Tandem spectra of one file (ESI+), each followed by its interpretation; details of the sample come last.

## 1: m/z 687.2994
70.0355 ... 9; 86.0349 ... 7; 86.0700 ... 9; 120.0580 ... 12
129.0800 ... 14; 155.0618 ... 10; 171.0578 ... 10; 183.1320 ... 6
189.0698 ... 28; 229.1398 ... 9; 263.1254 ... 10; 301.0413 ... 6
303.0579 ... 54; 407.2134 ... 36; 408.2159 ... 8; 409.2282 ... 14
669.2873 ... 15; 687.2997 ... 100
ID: Tentative composition C34H48NaO13+. This scan alone may not settle the call. tR 3.9 min.

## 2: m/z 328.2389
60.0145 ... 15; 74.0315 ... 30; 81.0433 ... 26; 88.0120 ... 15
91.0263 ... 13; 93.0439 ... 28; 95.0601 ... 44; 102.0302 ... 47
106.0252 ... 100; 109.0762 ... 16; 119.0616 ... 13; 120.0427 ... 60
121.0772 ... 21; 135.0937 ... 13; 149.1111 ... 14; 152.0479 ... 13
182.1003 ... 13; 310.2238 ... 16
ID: Fragments with one fitting formula: 109.0762 C6H9N2+, 95.0601 C5H7N2+. Formula: undetermined. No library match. tR 4.0 min.

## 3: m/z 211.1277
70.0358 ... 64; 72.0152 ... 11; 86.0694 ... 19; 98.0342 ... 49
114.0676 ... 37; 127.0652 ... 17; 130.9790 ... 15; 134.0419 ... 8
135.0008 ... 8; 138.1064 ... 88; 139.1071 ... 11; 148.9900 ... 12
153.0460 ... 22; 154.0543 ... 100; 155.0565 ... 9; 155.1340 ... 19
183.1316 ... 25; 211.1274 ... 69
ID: Precursor loses CO to 183.1316. Formula: undetermined. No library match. tR 4.0 min.

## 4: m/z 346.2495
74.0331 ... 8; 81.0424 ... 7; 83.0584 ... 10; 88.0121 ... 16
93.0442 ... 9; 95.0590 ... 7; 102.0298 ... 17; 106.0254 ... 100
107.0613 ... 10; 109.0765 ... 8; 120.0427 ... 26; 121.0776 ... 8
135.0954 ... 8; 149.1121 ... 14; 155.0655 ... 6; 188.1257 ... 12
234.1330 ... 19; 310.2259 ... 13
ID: Fragments with one fitting formula: 109.0765 C6H9N2+, 93.0442 C5H5N2+. Formula: undetermined. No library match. tR 4.0 min.

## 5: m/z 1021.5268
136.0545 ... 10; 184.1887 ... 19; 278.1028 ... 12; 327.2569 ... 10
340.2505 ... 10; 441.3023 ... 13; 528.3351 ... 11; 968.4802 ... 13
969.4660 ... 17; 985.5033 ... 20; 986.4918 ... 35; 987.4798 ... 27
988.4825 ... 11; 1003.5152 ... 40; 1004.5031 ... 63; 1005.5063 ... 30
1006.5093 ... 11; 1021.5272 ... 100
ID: Precursor loses H2O to 1003.5152, 2 H2O to 985.5033. Formula: undetermined. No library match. tR 4.1 min.

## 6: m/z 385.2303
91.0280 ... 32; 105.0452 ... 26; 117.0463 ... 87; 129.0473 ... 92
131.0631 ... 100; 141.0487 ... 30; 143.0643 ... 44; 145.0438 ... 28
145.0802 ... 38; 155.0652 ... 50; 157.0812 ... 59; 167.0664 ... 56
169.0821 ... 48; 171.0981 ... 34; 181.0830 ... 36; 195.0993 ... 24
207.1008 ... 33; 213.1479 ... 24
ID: Fragments with one fitting formula: 105.0452 C6H5N2+. Formula: undetermined. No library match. tR 4.2 min.

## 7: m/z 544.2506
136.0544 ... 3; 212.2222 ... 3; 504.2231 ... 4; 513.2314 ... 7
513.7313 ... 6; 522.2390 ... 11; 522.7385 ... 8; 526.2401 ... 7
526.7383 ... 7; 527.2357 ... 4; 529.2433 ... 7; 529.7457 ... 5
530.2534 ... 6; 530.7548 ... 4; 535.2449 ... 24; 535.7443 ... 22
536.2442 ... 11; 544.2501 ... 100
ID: Precursor loses H2O to 526.2401. Formula: undetermined. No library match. tR 4.4 min.

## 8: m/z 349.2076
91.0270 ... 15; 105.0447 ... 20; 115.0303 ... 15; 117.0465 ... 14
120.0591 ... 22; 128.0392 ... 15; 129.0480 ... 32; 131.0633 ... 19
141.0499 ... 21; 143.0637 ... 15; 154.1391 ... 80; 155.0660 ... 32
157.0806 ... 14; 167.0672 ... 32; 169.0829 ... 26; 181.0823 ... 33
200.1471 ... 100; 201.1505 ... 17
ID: Fragments with one fitting formula: 105.0447 C6H5N2+. Formula: undetermined. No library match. tR 4.4 min.

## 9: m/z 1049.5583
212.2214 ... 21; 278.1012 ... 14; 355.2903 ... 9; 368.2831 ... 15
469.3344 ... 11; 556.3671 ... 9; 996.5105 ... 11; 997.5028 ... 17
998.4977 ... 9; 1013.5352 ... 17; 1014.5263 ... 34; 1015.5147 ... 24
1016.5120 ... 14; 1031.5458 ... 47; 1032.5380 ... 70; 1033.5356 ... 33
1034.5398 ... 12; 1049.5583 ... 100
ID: Tentative composition C54H73N12O10+. This scan alone may not settle the call. Confidence 0.78. tR 4.4 min.
Assigned peaks: 278.1012 C12H14N4O4+•; 368.2831 C24H36N2O+•; 996.5105 C54H66N11O8+ (loss of 2 H2O + NH3); 997.5028 C53H65N12O8+ (loss of CH8O2); 998.4977 C54H66N10O9+•; 1013.5352 C54H69N12O8+ (loss of 2 H2O); 1015.5147 C53H67N12O9+ (loss of CH6O); 1016.5120 C54H68N10O10+•; 1031.5458 C54H71N12O9+ (loss of H2O); 1033.5356 C54H71N11O10+•; 1049.5583 C54H73N12O10+ precursor

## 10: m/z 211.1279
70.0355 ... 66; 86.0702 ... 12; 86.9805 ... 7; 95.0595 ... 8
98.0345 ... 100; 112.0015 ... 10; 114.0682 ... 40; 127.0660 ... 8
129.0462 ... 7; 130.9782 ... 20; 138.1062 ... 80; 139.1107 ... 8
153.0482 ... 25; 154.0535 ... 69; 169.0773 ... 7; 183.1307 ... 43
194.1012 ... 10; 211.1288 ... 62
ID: Precursor loses NH3 to 194.1012. Fragments with one fitting formula: 98.0345 C3H4N3O+. Formula: undetermined. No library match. tR 4.4 min.

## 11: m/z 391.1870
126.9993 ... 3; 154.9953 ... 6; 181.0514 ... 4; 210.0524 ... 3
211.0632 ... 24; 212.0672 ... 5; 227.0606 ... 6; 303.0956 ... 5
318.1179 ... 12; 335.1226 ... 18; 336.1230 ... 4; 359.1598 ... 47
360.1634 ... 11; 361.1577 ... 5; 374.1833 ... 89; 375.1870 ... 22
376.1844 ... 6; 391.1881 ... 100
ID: Precursor loses CH4O to 359.1598, C4H8 to 335.1226. Candidate ion formulas, none certain: C20H27N2O6+ (46% of fragment height). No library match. tR 4.5 min.

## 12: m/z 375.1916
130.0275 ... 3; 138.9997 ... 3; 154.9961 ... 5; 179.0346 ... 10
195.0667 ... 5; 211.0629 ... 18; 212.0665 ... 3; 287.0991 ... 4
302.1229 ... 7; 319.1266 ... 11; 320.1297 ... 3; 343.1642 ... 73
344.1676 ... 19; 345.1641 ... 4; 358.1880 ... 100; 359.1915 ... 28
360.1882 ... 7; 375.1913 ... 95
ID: Tentative composition C20H27N2O5+. Another ion of the same compound would help confirm this. Confidence 0.58. tR 4.6 min.
Assigned peaks: 179.0346 C9H7O4+ (loss of C11H20N2O); 211.0629 C13H9NO2+•; 343.1642 C19H23N2O4+ (loss of CH4O); 358.1880 C20H26N2O4+•; 375.1913 C20H27N2O5+ precursor

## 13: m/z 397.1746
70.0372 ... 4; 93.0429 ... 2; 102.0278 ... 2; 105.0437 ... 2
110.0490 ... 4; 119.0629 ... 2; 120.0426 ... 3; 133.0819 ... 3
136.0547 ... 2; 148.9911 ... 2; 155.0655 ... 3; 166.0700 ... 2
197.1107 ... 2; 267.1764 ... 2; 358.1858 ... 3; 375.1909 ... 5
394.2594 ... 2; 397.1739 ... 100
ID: Tentative composition C20H26N2NaO5+. This scan alone may not settle the call. tR 4.6 min.

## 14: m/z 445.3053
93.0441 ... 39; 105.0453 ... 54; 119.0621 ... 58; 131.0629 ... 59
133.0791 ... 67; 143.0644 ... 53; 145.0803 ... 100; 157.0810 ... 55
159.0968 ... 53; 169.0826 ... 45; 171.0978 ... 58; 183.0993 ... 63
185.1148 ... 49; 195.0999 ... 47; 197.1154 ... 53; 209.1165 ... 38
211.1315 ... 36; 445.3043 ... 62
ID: Fragments with one fitting formula: 105.0453 C6H5N2+. Formula: undetermined. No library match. tR 4.7 min.

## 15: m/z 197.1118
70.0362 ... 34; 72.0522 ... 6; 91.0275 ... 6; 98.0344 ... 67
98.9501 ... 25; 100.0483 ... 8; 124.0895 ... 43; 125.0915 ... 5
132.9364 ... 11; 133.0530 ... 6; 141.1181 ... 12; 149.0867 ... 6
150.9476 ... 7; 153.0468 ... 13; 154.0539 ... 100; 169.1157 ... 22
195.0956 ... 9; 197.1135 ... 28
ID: Precursor loses CO to 169.1157. Formula: undetermined. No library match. tR 4.9 min.

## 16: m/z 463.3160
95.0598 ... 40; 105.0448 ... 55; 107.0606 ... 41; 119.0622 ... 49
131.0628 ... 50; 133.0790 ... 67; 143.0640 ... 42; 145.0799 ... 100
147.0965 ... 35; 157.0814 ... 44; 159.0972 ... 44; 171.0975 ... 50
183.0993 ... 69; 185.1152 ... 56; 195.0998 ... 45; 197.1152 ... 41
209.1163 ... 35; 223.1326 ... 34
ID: Fragments with one fitting formula: 107.0606 C6H7N2+, 105.0448 C6H5N2+. Formula: undetermined. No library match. tR 4.9 min.

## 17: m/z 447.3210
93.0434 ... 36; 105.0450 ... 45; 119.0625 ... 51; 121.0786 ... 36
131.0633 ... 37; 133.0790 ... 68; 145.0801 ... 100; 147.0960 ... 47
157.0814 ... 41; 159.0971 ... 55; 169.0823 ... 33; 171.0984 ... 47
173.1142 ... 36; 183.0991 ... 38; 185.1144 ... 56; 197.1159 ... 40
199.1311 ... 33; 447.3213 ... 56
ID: Fragments with one fitting formula: 105.0450 C6H5N2+. Formula: undetermined. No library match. tR 5.4 min.

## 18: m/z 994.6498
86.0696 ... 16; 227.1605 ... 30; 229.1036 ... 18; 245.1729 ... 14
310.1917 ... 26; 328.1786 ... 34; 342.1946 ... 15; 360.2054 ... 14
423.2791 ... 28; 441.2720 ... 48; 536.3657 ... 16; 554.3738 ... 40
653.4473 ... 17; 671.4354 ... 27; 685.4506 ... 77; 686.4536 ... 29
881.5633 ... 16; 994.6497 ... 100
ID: Formula: undetermined. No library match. tR 5.9 min.

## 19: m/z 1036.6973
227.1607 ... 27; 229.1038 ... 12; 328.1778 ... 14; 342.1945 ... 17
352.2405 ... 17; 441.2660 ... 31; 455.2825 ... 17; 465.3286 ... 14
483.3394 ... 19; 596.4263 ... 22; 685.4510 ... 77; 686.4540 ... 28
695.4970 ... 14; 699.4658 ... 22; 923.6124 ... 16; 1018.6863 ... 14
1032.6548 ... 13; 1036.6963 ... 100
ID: Precursor loses H2O to 1018.6863. Formula: undetermined. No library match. tR 6.2 min.

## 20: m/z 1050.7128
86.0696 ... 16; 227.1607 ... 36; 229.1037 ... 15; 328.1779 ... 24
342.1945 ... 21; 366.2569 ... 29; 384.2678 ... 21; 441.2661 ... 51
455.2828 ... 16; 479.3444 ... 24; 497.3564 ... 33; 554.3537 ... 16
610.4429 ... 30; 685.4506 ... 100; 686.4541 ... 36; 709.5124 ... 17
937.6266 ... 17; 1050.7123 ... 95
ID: Formula: undetermined. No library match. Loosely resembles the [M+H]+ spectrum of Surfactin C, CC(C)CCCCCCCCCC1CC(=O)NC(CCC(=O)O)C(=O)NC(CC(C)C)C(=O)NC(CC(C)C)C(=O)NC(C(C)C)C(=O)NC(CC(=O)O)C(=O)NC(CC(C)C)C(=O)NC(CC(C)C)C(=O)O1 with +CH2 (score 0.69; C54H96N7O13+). tR 6.5 min.

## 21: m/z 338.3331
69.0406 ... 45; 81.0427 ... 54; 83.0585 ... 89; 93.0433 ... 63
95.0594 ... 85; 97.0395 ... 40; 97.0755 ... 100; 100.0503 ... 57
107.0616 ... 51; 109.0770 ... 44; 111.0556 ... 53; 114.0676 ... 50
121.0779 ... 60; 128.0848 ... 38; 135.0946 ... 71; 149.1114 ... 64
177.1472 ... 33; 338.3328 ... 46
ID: Fragments with one fitting formula: 111.0556 C5H7N2O+, 100.0503 C3H6N3O+, 97.0755 C5H9N2+, 97.0395 C4H5N2O+. Formula: undetermined. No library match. tR 6.8 min.

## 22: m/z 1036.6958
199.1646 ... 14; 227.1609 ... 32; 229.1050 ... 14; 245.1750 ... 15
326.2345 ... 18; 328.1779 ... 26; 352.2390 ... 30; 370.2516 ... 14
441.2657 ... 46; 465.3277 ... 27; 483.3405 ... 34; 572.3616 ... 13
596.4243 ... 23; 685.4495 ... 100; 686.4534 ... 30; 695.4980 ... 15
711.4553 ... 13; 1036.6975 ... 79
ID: Formula: undetermined. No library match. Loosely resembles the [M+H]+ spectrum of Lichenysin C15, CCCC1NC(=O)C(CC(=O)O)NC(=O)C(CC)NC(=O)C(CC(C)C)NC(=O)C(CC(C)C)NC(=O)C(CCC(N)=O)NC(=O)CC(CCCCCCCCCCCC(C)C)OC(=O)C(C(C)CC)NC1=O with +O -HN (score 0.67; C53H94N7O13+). tR 6.9 min.

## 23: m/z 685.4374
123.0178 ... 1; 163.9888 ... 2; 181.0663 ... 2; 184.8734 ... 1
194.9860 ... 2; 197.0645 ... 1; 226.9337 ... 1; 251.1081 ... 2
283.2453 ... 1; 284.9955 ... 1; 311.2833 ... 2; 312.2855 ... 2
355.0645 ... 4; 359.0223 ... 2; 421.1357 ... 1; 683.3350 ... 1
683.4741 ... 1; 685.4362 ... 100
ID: The ion is C42H63NaO4P+. Another ion of the same compound would help confirm this. tR 6.9 min.

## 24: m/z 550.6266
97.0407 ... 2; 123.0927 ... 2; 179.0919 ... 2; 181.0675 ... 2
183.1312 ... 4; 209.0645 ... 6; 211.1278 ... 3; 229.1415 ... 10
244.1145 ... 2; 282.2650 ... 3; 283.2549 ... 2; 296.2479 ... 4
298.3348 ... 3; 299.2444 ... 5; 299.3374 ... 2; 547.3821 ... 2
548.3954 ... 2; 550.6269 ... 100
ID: Likely inorganic or metal-containing ion. This scan alone may not settle the call. Confidence 0.78. tR 7.0 min.

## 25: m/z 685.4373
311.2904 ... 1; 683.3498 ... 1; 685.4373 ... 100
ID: Tentative composition C37H67O7P2+. This scan alone may not settle the call. tR 7.1 min.

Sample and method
Source: Bacillus sp.
Instrument: impact HD
Material: culture extract of skin isolate
Extract: SPE HLB, 100% MeOH elution
Setting: human skin isolate
Medium: TSB
Data set: Human Skin Microbiome Isolates
Keywords: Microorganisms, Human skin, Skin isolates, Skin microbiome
